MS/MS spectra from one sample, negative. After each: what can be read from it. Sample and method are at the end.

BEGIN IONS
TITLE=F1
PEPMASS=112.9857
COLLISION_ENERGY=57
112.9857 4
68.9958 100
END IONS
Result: Neutral losses: CO2 to 68.9958. Tentatively Trifluoroacetic acid, O=C(O)C(F)(F)F (C2HF3O2, [M-H]-). Likely class: Carboxylic acids and derivatives. This scan alone may not settle the call. (p = 0.64). Retention 246 s.
Candidates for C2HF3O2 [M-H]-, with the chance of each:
Trifluoroacetic acid, O=C(O)C(F)(F)F: 64%
2,2-difluoro-2-hydroxyacetyl fluoride, O=C(F)C(O)(F)F: 3%
not listed: 33%

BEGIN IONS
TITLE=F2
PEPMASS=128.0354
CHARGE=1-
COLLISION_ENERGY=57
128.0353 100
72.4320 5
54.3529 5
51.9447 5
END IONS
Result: Composition C5H6NO3-; not identified further. This scan alone may not settle the call. Retention 248 s.

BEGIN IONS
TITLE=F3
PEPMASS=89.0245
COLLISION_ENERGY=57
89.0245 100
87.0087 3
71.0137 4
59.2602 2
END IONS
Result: Neutral losses: H2O to 71.0137. Composition C3H5O3-; not identified further. This scan alone may not settle the call. Retention 250 s.

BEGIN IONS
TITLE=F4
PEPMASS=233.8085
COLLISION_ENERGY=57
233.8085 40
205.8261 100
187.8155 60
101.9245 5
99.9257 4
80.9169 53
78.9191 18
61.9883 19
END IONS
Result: Likely inorganic or metal-containing ion. (p = 0.80). Retention 250 s.

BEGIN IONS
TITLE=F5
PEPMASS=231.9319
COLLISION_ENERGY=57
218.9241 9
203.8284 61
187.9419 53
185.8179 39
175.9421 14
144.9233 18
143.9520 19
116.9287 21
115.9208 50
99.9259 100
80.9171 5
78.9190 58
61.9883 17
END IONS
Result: Likely inorganic or metal-containing ion. (p = 0.80). Retention 252 s.

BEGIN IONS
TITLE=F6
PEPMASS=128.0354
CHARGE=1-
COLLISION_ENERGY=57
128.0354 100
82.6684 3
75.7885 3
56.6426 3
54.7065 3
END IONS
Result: Best ion formula, uncertain: C5H6NO3-. This scan alone may not settle the call. Retention 253 s.

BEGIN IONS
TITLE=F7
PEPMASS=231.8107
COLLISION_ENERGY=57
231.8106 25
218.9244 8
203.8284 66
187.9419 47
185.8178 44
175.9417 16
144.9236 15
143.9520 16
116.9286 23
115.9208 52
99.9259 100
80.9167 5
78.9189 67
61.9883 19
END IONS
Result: Likely inorganic or metal-containing ion. (p = 0.80) The spectrum may be mixed. Retention 254 s.

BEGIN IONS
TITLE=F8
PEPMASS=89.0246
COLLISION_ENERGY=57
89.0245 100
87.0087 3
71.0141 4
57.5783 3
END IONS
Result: Neutral losses: H2O to 71.0141. Composition C3H5O3-; not identified further. This scan alone may not settle the call. Retention 255 s.

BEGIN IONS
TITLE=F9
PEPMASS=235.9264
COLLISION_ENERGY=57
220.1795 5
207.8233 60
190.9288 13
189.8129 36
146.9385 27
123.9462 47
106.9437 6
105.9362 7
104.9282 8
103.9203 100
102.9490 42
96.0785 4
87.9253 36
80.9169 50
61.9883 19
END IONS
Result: Likely inorganic or metal-containing ion. (p = 0.80). Retention 255 s.

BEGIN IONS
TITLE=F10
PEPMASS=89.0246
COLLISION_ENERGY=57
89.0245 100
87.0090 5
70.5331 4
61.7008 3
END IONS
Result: Composition C3H5O3-; not identified further. This scan alone may not settle the call. Retention 259 s.

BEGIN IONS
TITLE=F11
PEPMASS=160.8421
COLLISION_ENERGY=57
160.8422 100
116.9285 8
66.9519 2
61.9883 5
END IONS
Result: Likely inorganic or metal-containing ion. This scan alone may not settle the call. (p = 0.78). Retention 262 s.

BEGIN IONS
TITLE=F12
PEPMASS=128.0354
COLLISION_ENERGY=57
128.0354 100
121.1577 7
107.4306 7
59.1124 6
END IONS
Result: Composition C5H6NO3-; not identified further. This scan alone may not settle the call. Retention 263 s.

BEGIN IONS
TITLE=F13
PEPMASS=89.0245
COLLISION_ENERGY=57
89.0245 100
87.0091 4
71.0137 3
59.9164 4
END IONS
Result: Neutral losses: H2O to 71.0137. Tentatively Lactic acid, CC(O)C(=O)O (C3H6O3, [M-H]-). Retention 264 s.

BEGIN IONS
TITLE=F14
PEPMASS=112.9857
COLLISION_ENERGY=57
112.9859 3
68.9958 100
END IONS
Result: Neutral losses: CO2 to 68.9958. Tentatively Trifluoroacetic acid, O=C(O)C(F)(F)F (C2HF3O2, [M-H]-). Likely class: Carboxylic acids and derivatives. This scan alone may not settle the call. (p = 0.63). Retention 264 s.
Candidates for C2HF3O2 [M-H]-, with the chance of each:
Trifluoroacetic acid, O=C(O)C(F)(F)F: 63%
2,2-difluoro-2-hydroxyacetyl fluoride, O=C(F)C(O)(F)F: 4%
difluoromethyl carbonofluoridate, O=C(F)OC(F)F: 3%
not listed: 30%

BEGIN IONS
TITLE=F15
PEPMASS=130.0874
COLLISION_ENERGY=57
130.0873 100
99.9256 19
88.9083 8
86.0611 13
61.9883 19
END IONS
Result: Best ion formula, uncertain: C6H12NO2-. Retention 267 s.

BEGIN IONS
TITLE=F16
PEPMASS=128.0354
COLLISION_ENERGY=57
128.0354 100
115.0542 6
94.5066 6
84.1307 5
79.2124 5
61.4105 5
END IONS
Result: Composition C5H6NO3-; not identified further. This scan alone may not settle the call. Retention 268 s.

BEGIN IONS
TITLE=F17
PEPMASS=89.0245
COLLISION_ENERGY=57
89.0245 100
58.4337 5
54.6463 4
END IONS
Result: Composition C3H5O3-; not identified further. This scan alone may not settle the call. Retention 269 s.

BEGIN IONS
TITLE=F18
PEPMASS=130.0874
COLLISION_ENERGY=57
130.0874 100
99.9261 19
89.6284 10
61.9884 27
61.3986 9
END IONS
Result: Composition C6H12NO2-; not identified further. This scan alone may not settle the call. Retention 272 s.

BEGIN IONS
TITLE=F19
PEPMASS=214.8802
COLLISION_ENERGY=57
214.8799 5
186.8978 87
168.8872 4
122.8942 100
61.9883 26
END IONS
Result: Likely inorganic or metal-containing ion. (p = 0.80). Retention 273 s.

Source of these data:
Study organism: Eggerthella lenta
Acquired on: Thermo Q Exactive HF hybrid Orbitrap
This injection: sample: R_c_TP4i_2; time: 56; material: Bacterial culture supernatant; time point: TP4; strain: c; arg group: R
Dataset: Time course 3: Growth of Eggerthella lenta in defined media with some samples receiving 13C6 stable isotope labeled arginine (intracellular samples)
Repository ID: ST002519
